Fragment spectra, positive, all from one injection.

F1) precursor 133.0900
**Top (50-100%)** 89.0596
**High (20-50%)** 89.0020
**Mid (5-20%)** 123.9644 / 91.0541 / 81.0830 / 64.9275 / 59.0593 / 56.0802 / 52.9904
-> By mass alone: 91.0541 C7H7+. Retention 11.7 min.

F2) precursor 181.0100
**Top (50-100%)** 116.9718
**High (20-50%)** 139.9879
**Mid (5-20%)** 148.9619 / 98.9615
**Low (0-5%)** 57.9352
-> Likely inorganic or metal-containing ion. Confidence 0.80. Retention 11.7 min.

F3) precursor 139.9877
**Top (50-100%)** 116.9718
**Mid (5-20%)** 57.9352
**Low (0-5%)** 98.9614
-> Likely inorganic or metal-containing ion. Confidence 0.80. Retention 11.6 min.

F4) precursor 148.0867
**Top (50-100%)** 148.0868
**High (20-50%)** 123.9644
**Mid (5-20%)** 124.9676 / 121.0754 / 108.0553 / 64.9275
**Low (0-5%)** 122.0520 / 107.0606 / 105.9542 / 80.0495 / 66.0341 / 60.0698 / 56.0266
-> Tentative composition C8H10N3+. May be an in-source fragment. Retention 11.7 min.

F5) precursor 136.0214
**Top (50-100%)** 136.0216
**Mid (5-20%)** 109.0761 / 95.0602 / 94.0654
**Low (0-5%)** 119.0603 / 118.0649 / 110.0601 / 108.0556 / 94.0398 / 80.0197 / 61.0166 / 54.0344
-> No confident match or formula. Retention 11.7 min.

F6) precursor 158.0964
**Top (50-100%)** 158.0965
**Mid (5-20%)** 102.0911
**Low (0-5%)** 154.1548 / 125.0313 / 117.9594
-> Likely inorganic or metal-containing ion. This scan alone may not settle the call. Confidence 0.78. Retention 11.7 min.

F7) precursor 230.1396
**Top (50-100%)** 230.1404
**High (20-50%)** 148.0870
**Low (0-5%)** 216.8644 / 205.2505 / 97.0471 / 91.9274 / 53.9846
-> Tentative composition C12H16N5+. Confidence 0.66. Retention 11.7 min.
Peak assignments: 148.0870 C8H10N3+ loss of C4H6N2; 230.1404 C12H16N5+ precursor

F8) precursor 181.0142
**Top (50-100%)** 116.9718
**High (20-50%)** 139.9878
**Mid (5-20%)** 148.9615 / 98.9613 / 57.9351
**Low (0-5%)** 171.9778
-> Likely inorganic or metal-containing ion. Confidence 0.80. Retention 11.2 min.

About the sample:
Organism: Mus musculus
Mass spectrometer: Q Exactive
This injection: time: necropsy; treatment: MV; latitude and longitude as deposited: 42.06 N, 87.67 W; method: C18 reverse phase, positive mode, Q Exactive; strain: C57BL/6N; material: stool; extract: methanol-water (1:1); sleep: ad libitum
Study: ONR Primary - Stool
Repository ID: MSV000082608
